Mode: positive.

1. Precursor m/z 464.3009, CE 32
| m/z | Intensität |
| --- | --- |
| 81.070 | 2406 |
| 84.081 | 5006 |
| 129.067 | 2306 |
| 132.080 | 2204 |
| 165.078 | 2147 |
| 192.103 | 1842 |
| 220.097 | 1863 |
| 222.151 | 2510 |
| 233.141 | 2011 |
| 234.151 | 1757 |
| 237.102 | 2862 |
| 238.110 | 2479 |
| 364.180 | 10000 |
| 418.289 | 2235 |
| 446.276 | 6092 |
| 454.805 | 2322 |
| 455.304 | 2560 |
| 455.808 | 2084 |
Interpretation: Composition C26H42NO6+; not identified further. This scan alone may not settle the call. The spectrum may be mixed. Eluted at 10.5 min.

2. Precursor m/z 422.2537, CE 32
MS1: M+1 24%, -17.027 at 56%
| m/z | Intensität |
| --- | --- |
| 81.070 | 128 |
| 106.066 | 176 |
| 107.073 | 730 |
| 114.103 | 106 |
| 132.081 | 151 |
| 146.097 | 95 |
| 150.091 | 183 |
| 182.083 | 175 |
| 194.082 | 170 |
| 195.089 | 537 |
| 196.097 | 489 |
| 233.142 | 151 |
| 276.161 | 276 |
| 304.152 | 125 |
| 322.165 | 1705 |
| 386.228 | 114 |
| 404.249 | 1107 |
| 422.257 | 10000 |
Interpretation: Low-mass fragments fit 150.091 C9H12NO+, 146.097 C10H12N+, 132.081 C9H10N+, 114.103 C5H12N3+, 106.066 C7H8N+, 81.070 C6H9+. Eluted at 10.5 min.

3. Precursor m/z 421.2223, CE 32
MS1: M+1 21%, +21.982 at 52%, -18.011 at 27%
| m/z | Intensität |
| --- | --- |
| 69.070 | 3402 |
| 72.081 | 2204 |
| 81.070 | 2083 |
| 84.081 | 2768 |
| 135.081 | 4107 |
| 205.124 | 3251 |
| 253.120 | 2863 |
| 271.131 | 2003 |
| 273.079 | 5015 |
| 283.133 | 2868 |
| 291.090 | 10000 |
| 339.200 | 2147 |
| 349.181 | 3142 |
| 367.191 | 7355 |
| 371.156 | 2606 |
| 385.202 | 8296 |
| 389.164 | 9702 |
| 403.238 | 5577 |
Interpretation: Losses from the precursor: 2 H2O to 385.202, 3 H2O to 367.191. Low-mass fragments fit 135.081 C9H11O+, 84.081 C5H10N+, 81.070 C6H9+, 72.081 C4H10N+, 69.070 C5H9+. Eluted at 10.5 min.

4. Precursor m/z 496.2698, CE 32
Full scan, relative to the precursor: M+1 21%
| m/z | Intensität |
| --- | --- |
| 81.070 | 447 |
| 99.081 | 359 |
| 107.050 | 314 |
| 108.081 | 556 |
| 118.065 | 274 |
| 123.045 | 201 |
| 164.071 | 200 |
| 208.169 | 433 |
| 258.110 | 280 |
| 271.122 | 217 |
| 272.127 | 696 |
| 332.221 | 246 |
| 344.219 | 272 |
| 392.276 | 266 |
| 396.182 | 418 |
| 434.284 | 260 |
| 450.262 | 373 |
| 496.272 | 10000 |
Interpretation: Ion C29H38NO6+, likely [M+H]+ of C29H37NO6; structure open. This scan alone may not settle the call. Eluted at 10.5 min.
Assigned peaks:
- 496.272: precursor
- 396.182: C23H26NO5+ (loss of C6H12O)
- 332.221: C20H30NO3+ (loss of C9H8O3)
- 258.110: C12H18O6+•
- 208.169: C13H22NO+
- 164.071: C9H10NO2+
- 123.045: C7H7O2+
- 118.065: C8H8N+
- 108.081: C7H10N+
- 107.050: C7H7O+
- 99.081: C6H11O+
- 81.070: C6H9+

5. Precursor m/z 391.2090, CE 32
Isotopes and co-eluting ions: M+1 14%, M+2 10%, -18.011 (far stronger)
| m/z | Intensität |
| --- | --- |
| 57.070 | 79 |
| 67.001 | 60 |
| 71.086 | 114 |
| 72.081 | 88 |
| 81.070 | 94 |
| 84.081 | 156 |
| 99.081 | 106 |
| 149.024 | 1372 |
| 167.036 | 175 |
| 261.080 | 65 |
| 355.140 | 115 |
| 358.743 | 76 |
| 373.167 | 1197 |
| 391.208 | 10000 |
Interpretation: Low-mass fragments fit 99.081 C6H11O+, 84.081 C5H10N+, 81.070 C6H9+, 72.081 C4H10N+, 71.086 C5H11+, 57.070 C4H9+. Eluted at 10.5 min.

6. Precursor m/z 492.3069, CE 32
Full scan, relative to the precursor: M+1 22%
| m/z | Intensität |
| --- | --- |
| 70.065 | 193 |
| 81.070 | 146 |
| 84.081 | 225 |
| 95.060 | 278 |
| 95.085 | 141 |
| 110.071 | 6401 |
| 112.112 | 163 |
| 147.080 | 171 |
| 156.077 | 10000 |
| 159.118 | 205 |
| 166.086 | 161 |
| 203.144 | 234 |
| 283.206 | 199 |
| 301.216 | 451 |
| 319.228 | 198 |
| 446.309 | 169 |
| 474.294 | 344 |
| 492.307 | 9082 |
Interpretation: Ion C26H42N3O6+, likely [M+H]+ of C26H41N3O6; structure open. Eluted at 10.4 min.
Assigned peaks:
- 492.307: precursor
- 301.216: C20H29O2+ (loss of C6H13N3O4)
- 156.077: C6H10N3O2+
- 110.071: C5H8N3+
Chance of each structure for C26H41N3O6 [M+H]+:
- CCCCCC(O)C=CC1C(O)CC(=O)C1CCCCCCC(=O)NC(Cc1cnc[nH]1)C(=O)O (in silico) 0.17
- not listed 0.83

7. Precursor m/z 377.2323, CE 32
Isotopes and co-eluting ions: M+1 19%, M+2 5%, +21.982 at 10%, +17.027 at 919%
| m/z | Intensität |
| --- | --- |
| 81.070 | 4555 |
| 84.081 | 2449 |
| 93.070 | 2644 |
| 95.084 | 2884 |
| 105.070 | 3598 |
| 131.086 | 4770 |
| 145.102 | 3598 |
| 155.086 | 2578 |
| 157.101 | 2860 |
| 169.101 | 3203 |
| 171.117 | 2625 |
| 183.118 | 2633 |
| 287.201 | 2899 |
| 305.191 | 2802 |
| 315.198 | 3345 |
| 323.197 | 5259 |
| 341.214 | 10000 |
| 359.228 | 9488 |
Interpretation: Low-mass fragments fit 171.117 C13H15+, 169.101 C13H13+, 157.101 C12H13+, 155.086 C12H11+, 131.086 C10H11+, 105.070 C8H9+, 93.070 C7H9+, 84.081 C5H10N+, 81.070 C6H9+. Eluted at 10.5 min.

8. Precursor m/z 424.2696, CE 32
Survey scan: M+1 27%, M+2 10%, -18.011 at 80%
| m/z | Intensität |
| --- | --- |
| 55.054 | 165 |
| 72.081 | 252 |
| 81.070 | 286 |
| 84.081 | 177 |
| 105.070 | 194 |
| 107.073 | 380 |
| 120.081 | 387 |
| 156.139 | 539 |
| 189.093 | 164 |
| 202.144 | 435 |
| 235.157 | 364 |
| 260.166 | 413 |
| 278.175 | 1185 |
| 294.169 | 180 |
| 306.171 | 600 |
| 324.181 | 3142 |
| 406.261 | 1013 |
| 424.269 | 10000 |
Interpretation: Ion formula probably C23H38NO6+. Eluted at 10.5 min.
Assigned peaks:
- 424.269: precursor
- 324.181: C17H26NO5+ (loss of C6H12O)
- 306.171: C17H24NO4+ (loss of C6H14O2)
- 278.175: C16H24NO3+ (loss of C7H14O3)
- 235.157: C14H21NO2+•
- 202.144: C10H20NO3+
- 156.139: C9H18NO+
- 120.081: C8H10N+
- 107.073: C7H9N+•
- 105.070: C8H9+
- 84.081: C5H10N+
- 81.070: C6H9+
- 72.081: C4H10N+
- 55.054: C4H7+

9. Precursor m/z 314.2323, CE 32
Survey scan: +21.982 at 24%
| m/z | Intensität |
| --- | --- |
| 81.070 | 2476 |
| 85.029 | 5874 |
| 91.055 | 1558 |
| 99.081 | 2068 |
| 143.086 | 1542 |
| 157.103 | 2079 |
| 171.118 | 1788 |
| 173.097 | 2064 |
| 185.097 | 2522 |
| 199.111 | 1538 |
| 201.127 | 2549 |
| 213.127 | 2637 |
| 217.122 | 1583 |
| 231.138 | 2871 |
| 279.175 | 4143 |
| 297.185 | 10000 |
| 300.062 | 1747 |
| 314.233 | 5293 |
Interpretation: Composition C17H32NO4+; not identified further. This scan alone may not settle the call. Eluted at 10.4 min.

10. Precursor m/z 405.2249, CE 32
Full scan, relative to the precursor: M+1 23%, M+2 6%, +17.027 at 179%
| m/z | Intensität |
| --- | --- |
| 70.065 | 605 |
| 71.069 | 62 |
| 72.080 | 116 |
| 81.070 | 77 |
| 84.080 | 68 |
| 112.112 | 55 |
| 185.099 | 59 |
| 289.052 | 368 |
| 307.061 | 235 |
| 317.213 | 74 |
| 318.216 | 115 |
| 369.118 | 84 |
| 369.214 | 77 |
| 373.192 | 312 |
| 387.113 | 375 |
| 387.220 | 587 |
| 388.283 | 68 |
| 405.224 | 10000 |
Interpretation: Low-mass fragments fit 84.080 C5H10N+, 81.070 C6H9+, 72.080 C4H10N+, 70.065 C4H8N+. Eluted at 10.5 min.

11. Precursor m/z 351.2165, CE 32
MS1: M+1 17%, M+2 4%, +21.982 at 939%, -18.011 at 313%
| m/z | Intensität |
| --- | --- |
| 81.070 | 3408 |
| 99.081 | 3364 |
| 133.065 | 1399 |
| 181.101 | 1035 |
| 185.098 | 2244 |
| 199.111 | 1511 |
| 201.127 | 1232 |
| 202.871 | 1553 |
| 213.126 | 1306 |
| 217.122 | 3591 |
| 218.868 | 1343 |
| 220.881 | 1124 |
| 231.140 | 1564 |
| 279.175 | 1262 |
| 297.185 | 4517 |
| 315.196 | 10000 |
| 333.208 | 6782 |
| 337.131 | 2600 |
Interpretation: Ion C20H31O5+, likely [M+H]+ of C20H30O5; structure open. Eluted at 10.5 min.
Assigned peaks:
- 315.196: C20H27O3+ (loss of 2 H2O)
- 297.185: C20H25O2+ (loss of 3 H2O)
- 279.175: C20H23O+ (loss of H8O4)
- 217.122: C14H17O2+ (loss of C6H14O3)
- 201.127: C14H17O+ (loss of C6H14O4)
- 181.101: C14H13+ (loss of C6H18O5)
- 133.065: C9H9O+
- 99.081: C6H11O+
- 81.070: C6H9+
Chance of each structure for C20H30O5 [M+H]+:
- 19-hydroxy-PGB2, CC(O)CCCC(O)C=CC1=C(CC=CCCCC(=O)O)C(=O)CC1 0.12
- not listed 0.88

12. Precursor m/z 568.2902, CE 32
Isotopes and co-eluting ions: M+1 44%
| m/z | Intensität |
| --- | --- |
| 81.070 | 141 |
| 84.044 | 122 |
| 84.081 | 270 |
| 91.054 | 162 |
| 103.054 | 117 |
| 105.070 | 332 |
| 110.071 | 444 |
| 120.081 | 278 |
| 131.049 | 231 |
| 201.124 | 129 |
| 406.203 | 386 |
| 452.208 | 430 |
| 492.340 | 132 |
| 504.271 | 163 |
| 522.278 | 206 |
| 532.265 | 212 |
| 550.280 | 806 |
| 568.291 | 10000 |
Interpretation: Ion formula probably C32H42NO8+. Eluted at 10.4 min.
Assigned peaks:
- 568.291: precursor
- 550.280: C32H40NO7+ (loss of H2O)
- 504.271: C28H40O8+•
- 452.208: C26H30NO6+ (loss of C6H12O2)
- 131.049: C9H7O+
- 120.081: C8H10N+
- 105.070: C8H9+
- 103.054: C8H7+
- 91.054: C7H7+
- 84.081: C5H10N+
- 84.044: C4H6NO+
- 81.070: C6H9+
Chance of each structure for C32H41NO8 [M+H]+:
- CC1CC(C)C2C3Oc4ccc(cc4)CC4(O)CC5(CC(O)OOC6(C)C(C5=O)C3C(C2(C)C1)C1(C)OC61)C(=O)N4 0.18
- CC1CC(C)C2C3Oc4ccc(cc4)CC4(O)CC5(CC(O)OC6(C)C(C5=O)C3C(C2(C)C1)C1(C)OC61)C(=O)N4O 0.07
- not listed 0.75

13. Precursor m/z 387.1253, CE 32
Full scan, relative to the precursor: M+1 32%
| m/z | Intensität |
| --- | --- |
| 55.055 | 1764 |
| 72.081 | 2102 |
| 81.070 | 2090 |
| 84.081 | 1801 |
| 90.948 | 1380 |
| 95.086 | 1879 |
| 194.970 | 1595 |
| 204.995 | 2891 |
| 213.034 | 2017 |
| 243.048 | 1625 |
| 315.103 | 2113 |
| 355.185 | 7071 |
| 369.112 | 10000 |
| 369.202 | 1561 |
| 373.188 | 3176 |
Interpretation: Low-mass fragments fit 95.086 C7H11+, 84.081 C5H10N+, 81.070 C6H9+, 72.081 C4H10N+, 55.055 C4H7+. Eluted at 10.5 min.

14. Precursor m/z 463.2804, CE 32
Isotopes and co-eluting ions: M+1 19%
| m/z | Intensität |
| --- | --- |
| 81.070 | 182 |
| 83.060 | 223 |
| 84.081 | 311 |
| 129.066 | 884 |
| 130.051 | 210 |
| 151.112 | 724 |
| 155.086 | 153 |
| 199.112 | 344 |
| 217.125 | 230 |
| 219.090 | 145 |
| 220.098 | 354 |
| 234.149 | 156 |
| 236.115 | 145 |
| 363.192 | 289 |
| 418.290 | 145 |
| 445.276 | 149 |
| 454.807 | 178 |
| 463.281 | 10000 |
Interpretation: Ion formula probably C25H39N2O6+. Eluted at 10.5 min.
Assigned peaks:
- 463.281: precursor
- 363.192: C19H27N2O5+ (loss of C6H12O)
- 236.115: C12H16N2O3+•
- 234.149: C14H20NO2+
- 220.098: C12H14NO3+
- 219.090: C12H13NO3+•
- 199.112: C14H15O+
- 155.086: C12H11+
- 151.112: C10H15O+
- 130.051: C5H8NO3+
- 129.066: C5H9N2O2+
- 84.081: C5H10N+
- 83.060: C4H7N2+
- 81.070: C6H9+

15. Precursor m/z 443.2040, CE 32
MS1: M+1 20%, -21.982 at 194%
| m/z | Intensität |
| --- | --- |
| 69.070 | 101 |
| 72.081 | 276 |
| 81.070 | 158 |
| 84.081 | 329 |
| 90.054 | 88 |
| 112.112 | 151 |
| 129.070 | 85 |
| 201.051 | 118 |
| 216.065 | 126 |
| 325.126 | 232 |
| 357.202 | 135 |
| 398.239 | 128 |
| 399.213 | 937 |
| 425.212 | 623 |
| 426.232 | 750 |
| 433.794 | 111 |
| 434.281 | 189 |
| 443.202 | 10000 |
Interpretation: Low-mass fragments fit 129.070 C10H9+, 84.081 C5H10N+, 81.070 C6H9+, 72.081 C4H10N+, 69.070 C5H9+. Eluted at 10.5 min.

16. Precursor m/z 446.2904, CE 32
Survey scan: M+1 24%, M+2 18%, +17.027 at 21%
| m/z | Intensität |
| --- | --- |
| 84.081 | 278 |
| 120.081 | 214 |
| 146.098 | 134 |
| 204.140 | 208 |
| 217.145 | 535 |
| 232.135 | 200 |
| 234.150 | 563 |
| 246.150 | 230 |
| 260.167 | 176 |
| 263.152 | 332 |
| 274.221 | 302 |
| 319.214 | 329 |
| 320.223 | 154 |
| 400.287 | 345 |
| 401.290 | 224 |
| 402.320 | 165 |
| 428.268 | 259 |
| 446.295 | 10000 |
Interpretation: Low-mass fragments fit 120.081 C8H10N+, 84.081 C5H10N+. Eluted at 10.5 min.

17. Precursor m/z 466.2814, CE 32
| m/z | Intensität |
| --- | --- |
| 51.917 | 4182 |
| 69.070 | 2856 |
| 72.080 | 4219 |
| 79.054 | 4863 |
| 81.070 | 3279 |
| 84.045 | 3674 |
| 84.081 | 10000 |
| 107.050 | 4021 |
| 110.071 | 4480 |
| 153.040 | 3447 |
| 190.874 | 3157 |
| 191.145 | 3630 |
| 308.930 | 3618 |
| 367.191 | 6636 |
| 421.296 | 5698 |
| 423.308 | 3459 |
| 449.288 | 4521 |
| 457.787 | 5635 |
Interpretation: Ion C25H40NO7+, likely [M+H]+ of C25H39NO7; structure open. This scan alone may not settle the call. The spectrum may be mixed. Eluted at 10.5 min.
Assigned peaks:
- 367.191: C23H27O4+ (loss of C2H13NO3)
- 153.040: C4H9O6+
- 107.050: C7H7O+
- 84.081: C5H10N+
- 84.045: C4H6NO+
- 81.070: C6H9+
- 79.054: C6H7+
- 72.080: C4H10N+
- 69.070: C5H9+

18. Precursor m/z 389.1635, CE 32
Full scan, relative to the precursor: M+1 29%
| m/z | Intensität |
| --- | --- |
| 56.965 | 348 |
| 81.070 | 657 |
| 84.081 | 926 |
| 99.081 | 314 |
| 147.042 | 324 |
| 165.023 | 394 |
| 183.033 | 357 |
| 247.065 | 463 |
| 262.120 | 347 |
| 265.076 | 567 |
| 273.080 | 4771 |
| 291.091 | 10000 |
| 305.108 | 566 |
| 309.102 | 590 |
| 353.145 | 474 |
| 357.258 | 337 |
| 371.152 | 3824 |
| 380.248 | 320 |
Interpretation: Likely metal adduct ion. Eluted at 10.5 min.

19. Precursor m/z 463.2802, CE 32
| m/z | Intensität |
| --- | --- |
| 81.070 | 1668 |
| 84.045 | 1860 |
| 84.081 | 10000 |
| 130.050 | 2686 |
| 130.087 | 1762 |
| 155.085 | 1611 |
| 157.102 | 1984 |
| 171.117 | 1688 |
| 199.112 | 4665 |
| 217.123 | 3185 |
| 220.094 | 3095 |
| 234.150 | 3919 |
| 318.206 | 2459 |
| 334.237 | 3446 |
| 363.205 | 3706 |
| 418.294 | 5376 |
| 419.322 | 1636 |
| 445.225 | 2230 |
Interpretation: Ion formula probably C25H39N2O6+. This ion alone may not settle the call. The spectrum may be mixed. Eluted at 10.4 min.
Assigned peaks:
- 363.205: C20H29NO5+•
- 334.237: C20H32NO3+ (loss of C5H7NO3)
- 318.206: C19H28NO3+ (loss of C6H11NO3)
- 234.150: C14H20NO2+
- 217.123: C14H17O2+
- 199.112: C14H15O+
- 171.117: C13H15+
- 155.085: C12H11+
- 130.087: C6H12NO2+
- 130.050: C5H8NO3+
- 84.081: C5H10N+
- 84.045: C4H6NO+
- 81.070: C6H9+

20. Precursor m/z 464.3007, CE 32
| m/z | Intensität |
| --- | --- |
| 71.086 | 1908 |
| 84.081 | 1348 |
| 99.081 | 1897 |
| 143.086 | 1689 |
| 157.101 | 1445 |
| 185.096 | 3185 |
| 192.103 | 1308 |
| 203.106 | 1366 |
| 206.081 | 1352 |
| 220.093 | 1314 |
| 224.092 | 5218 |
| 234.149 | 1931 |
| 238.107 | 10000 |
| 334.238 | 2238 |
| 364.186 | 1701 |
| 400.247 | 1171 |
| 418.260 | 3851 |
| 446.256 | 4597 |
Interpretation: Ion formula probably C26H42NO6+. The spectrum may be mixed. Eluted at 10.4 min.
Assigned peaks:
- 418.260: C24H36NO5+ (loss of C2H6O)
- 400.247: C24H34NO4+ (loss of C2H8O2)
- 334.238: C20H32NO3+ (loss of C6H10O3)
- 238.107: C12H16NO4+
- 234.149: C14H20NO2+
- 224.092: C11H14NO4+
- 206.081: C11H12NO3+
- 203.106: C13H15O2+
- 192.103: C11H14NO2+
- 185.096: C13H13O+
- 157.101: C12H13+
- 143.086: C11H11+
- 99.081: C6H11O+
- 84.081: C5H10N+
- 71.086: C5H11+

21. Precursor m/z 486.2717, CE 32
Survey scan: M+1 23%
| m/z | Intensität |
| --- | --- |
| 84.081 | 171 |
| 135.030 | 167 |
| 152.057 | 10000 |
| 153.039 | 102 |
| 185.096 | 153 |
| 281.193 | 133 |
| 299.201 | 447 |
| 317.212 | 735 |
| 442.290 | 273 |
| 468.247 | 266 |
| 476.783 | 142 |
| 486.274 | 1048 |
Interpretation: Ion formula probably C25H36N5O5+. Eluted at 10.5 min.
Assigned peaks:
- 486.274: precursor
- 317.212: C20H29O3+ (loss of C5H7N5O2)
- 299.201: C20H27O2+ (loss of C5H9N5O3)
- 152.057: C5H6N5O+

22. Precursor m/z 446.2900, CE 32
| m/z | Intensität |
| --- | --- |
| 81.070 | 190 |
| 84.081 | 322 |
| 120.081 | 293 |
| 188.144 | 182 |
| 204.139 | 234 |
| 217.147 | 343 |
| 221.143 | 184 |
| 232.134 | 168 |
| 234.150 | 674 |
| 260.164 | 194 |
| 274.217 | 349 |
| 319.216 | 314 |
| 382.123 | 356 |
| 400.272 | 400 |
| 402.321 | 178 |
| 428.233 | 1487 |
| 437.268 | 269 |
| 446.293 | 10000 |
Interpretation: Composition C26H40NO5+; not identified further. This scan alone may not settle the call. The spectrum may be mixed. Eluted at 10.4 min.
Assigned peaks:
- 446.293: precursor
- 319.216: C19H29NO3+•
- 274.217: C18H28NO+ (loss of C8H12O4)
- 234.150: C14H20NO2+
- 232.134: C14H18NO2+
- 217.147: C14H19NO+•
- 204.139: C13H18NO+
- 188.144: C13H18N+
- 120.081: C8H10N+
- 84.081: C5H10N+
- 81.070: C6H9+

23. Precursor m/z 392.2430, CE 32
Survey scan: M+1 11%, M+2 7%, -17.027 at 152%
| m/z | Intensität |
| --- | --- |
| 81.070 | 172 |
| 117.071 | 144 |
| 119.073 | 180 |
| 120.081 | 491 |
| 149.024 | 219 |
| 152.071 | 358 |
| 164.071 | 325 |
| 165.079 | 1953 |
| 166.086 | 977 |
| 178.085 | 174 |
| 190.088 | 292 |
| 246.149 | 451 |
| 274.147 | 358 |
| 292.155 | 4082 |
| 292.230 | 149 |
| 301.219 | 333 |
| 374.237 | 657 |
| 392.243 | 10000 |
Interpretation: Composition C22H34NO5+; not identified further. This scan alone may not settle the call. Eluted at 10.5 min.
Assigned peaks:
- 392.243: precursor
- 292.155: C16H22NO4+ (loss of C6H12O)
- 246.149: C15H20NO2+ (loss of C7H14O3)
- 166.086: C9H12NO2+
- 165.079: C9H11NO2+•
- 164.071: C9H10NO2+
- 152.071: C8H10NO2+
- 149.024: C8H5O3+
- 120.081: C8H10N+
- 81.070: C6H9+

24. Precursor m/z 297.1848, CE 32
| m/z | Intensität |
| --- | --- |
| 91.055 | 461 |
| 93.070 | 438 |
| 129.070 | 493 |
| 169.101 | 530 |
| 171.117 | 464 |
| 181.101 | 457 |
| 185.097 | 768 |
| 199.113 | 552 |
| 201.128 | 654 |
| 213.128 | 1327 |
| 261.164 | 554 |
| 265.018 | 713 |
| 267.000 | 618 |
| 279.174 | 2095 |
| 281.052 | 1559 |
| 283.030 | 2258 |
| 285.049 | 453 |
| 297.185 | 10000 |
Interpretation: Composition C20H25O2+; not identified further. The spectrum may be mixed. Eluted at 10.5 min.
Assigned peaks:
- 297.185: precursor
- 279.174: C20H23O+ (loss of H2O)
- 261.164: C20H21+ (loss of 2 H2O)
- 213.128: C15H17O+ (loss of C5H8O)
- 201.128: C14H17O+ (loss of C6H8O)
- 185.097: C13H13O+ (loss of C7H12O)
- 181.101: C14H13+ (loss of C6H12O2)
- 171.117: C13H15+ (loss of C7H10O2)
- 169.101: C13H13+ (loss of C7H12O2)
- 129.070: C10H9+ (loss of C10H16O2)
- 93.070: C7H9+
- 91.055: C7H7+

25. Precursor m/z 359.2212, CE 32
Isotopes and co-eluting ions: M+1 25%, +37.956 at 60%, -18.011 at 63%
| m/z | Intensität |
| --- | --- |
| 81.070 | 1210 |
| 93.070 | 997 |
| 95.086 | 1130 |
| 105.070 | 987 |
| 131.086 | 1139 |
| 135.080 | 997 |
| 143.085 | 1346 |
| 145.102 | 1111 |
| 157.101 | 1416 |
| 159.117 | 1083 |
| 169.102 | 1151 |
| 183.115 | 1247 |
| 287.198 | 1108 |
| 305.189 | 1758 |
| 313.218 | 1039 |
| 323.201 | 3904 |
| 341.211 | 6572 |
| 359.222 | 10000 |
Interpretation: Tentatively 17-hydroxy-E4-neuroprostane, CCC=CCC(O)C=CC1C(O)CC(=O)C1CC=CCC=CCCC(=O)O or a related isomer (C22H32O5, [M+H-H2O]+). Eluted at 10.4 min.
Assigned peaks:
- 359.222: precursor
- 341.211: C22H29O3+ (loss of H2O)
- 323.201: C22H27O2+ (loss of 2 H2O)
- 169.102: C13H13+ (loss of C9H18O4)
- 159.117: C12H15+
- 157.101: C12H13+
- 145.102: C11H13+
- 143.085: C11H11+
- 135.080: C9H11O+
- 131.086: C10H11+
- 105.070: C8H9+
- 95.086: C7H11+
- 93.070: C7H9+
- 81.070: C6H9+

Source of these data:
Species: Homo sapiens
MS platform: Thermo Q Exactive HF-X Orbitrap
Run details: birth outcome: Live birth; clinical group: low semen quality; material: seminal plasma; seminal quality: LSQ; chromatography: Reversed phase; Acquity UPLC HSS T3 C18 (100 x 2.1mm, 1.8um)
Title: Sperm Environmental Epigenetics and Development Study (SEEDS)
